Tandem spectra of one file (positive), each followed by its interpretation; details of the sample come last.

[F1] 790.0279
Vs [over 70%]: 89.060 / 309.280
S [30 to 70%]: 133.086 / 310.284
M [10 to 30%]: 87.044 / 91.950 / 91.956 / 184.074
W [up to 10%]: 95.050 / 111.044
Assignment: Small ions: 89.060 C4H9O2+, 87.044 C4H7O2+. No confident formula. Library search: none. The spectrum may be mixed. Retention time: 385 s. Collision energy 27.5.

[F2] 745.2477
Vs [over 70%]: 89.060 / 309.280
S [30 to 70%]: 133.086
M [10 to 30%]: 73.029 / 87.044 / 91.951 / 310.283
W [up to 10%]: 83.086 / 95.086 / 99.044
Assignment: Small ions: 95.086 C7H11+, 89.060 C4H9O2+, 87.044 C4H7O2+, 83.086 C6H11+, 73.029 C3H5O2+. Tentative formulas, best first: C40H41O14+ (score 0.32, explains 80%). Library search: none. The spectrum may be mixed. Retention time: 387 s. Collision energy 27.5.

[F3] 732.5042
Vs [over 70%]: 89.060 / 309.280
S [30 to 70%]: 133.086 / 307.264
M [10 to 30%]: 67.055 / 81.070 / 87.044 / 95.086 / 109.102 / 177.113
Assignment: Small ions: 109.102 C8H13+, 95.086 C7H11+, 89.060 C4H9O2+, 87.044 C4H7O2+, 81.070 C6H9+, 67.055 C5H7+. Tentative formulas, best first: C42H70NO9+ (score 0.28, explains 92%). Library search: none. The spectrum may be mixed. Retention time: 387 s. Collision energy 27.5.

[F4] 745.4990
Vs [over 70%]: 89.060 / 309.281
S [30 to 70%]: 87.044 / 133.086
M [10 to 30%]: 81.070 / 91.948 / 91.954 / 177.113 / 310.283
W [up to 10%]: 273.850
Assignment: Small ions: 89.060 C4H9O2+, 87.044 C4H7O2+, 81.070 C6H9+. No confident formula. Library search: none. The spectrum may be mixed. Retention time: 387 s. Collision energy 27.5.

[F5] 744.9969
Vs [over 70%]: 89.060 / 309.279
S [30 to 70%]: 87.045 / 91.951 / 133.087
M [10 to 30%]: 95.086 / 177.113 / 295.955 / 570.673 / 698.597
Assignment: Small ions: 95.086 C7H11+, 89.060 C4H9O2+, 87.045 C4H7O2+. No confident formula. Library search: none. The spectrum may be mixed. Retention time: 387 s. Collision energy 27.5.

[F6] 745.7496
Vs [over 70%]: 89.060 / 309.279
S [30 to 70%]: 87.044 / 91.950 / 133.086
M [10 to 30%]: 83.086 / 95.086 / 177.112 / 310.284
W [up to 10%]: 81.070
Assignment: Small ions: 95.086 C7H11+, 89.060 C4H9O2+, 87.044 C4H7O2+, 83.086 C6H11+, 81.070 C6H9+. No confident formula. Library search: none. The spectrum may be mixed. Retention time: 388 s. Collision energy 27.5.

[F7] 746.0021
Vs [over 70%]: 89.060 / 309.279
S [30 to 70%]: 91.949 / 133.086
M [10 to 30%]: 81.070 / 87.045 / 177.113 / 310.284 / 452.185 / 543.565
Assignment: Small ions: 89.060 C4H9O2+, 87.045 C4H7O2+, 81.070 C6H9+. No confident formula. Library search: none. The spectrum may be mixed. Retention time: 388 s. Collision energy 27.5.

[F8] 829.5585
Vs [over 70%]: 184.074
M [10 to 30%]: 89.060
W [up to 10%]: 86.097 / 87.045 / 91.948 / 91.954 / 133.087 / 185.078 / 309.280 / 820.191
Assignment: Likely the lipid PC 40:9 (C48H78NO8P, [M+H]+). What was isolated is the M+1 isotope of that ion. Confidence 0.79. Retention time: 390 s. Collision energy 27.5.

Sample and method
Sample origin: Mus musculus
MS platform: Thermo Q Exactive Orbitrap
Medium: control diet
Material: blood plasma
Treatment: vehicle
Sample: sample source: Plasma; chromatography: Reversed phase; Thermo Acclaim C30 (150 x 2.1mm,3um); diet: ctrl
Dataset: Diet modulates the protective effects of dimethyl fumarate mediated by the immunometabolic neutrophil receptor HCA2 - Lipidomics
